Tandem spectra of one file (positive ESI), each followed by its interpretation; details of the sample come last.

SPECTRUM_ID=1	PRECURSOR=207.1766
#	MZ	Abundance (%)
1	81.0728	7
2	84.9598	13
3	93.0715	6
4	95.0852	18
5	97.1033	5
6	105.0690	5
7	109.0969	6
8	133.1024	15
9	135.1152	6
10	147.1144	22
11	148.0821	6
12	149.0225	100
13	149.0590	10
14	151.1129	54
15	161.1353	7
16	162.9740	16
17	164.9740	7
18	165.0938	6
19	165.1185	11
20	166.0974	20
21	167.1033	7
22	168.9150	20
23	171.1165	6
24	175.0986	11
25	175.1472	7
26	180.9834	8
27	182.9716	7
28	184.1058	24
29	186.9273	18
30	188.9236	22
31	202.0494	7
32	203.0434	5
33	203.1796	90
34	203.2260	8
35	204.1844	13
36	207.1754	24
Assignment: Mass differences fit C4H8 to 151.1129. Fragments with one fitting formula: 151.1129 C10H15O+. No formula scored well. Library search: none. Eluted at 11.5 min.

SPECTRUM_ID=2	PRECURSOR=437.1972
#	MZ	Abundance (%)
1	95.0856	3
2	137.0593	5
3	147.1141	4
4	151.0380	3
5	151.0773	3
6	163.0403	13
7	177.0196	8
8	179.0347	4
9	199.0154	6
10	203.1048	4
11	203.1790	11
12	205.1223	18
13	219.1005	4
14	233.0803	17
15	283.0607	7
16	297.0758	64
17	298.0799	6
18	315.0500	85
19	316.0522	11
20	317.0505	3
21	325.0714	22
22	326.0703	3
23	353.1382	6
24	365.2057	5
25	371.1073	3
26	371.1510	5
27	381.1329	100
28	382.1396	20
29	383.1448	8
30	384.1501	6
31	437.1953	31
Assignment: Mass differences fit C4H8 to 381.1329. Fragments: 381.1329 C20H22NaO6+, 297.0758 C17H13O5+. Tentative composition C24H30NaO6+. Eluted at 11.5 min.

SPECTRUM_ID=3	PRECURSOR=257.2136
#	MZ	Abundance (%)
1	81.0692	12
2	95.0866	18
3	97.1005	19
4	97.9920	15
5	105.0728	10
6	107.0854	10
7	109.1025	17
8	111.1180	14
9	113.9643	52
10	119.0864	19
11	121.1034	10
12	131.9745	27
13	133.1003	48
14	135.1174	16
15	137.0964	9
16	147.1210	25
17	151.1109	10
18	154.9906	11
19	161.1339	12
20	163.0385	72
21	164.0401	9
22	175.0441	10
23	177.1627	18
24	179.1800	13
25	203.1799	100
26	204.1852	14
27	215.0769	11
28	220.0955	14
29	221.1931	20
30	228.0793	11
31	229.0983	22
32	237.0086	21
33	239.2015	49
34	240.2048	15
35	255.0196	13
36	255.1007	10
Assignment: Mass differences fit H2O to 239.2015, 3 H2O to 203.1799. No formula scored well. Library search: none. Eluted at 11.5 min.

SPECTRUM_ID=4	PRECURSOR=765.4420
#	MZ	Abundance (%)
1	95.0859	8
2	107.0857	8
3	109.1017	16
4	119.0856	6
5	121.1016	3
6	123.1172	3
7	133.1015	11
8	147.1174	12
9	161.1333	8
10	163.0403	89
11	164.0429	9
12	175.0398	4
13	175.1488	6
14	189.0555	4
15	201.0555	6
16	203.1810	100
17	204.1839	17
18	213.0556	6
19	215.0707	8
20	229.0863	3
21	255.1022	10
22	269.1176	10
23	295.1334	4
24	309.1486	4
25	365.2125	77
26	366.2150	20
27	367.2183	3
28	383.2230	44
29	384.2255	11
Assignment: Assigned ions: 383.2230 C24H31O4+, 365.2125 C24H29O3+, 163.0403 C9H7O3+, 147.1174 C11H15+, 133.1015 C10H13+, 109.1017 C8H13+. Composition C48H61O8+; not identified further. Eluted at 11.5 min.

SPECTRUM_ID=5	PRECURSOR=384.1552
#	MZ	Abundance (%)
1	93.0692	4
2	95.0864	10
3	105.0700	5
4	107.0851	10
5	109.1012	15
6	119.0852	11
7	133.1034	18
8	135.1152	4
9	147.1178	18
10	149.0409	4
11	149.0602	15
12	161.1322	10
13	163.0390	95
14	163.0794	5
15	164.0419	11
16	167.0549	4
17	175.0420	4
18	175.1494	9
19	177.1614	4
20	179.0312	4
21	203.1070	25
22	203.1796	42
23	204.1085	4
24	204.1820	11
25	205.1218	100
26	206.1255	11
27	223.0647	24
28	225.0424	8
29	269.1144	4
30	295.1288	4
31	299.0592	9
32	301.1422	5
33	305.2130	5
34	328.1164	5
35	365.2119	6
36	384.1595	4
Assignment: Fragments with one fitting formula: 161.1322 C12H17+, 147.1178 C11H15+, 119.0852 C9H11+, 109.1012 C8H13+, 95.0864 C7H11+. No formula scored well. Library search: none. Eluted at 11.6 min.

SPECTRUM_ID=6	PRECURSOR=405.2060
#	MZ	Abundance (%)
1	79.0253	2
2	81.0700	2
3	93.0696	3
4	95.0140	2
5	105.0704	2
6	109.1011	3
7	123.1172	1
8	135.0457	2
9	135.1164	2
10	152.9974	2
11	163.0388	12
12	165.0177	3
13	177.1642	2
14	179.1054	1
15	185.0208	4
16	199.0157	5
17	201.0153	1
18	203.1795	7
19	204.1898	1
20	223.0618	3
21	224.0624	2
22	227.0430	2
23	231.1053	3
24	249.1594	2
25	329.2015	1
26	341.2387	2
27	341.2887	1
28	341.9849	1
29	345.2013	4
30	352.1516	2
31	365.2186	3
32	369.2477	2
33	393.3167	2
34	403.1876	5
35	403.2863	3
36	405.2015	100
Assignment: Fragments with one fitting formula: 135.1164 C10H15+, 109.1011 C8H13+, 105.0704 C8H9+, 93.0696 C7H9+, 81.0700 C6H9+. No formula scored well. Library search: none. Eluted at 11.7 min.

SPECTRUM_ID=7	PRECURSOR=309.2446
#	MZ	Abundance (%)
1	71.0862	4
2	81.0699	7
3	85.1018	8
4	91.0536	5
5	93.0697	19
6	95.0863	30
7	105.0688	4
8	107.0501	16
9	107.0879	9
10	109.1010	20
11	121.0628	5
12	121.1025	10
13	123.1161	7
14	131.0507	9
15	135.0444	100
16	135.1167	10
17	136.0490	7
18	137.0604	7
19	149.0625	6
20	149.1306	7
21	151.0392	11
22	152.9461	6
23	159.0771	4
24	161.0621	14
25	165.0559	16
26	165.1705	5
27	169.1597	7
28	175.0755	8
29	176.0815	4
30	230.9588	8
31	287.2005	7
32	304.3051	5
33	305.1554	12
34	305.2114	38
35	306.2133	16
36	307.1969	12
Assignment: Fragment formulas: 135.0444 C8H7O2+, 109.1010 C8H13+, 95.0863 C7H11+. Tentative composition C19H33O3+. Eluted at 11.7 min.

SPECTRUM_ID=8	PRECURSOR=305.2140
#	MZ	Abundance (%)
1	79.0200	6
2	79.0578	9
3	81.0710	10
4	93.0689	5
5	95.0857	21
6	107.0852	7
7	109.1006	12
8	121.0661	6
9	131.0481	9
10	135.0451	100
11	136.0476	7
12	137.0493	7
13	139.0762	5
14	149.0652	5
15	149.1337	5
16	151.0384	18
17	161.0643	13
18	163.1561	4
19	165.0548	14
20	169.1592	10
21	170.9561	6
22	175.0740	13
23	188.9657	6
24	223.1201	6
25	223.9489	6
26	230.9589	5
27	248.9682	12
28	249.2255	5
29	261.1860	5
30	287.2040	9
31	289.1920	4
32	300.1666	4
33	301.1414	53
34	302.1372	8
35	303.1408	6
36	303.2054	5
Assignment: Fragments with one fitting formula: 169.1592 C11H21O+, 95.0857 C7H11+. No formula scored well. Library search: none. Eluted at 11.7 min.

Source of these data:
Instrument: Maxis II HD Bruker q-TOF
Sample metadata: material: NIH natural products library plate 15; method: filtering window 10 Da
Project: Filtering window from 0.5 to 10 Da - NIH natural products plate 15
Keywords: Spectral libraries, Filtering windows, NIH
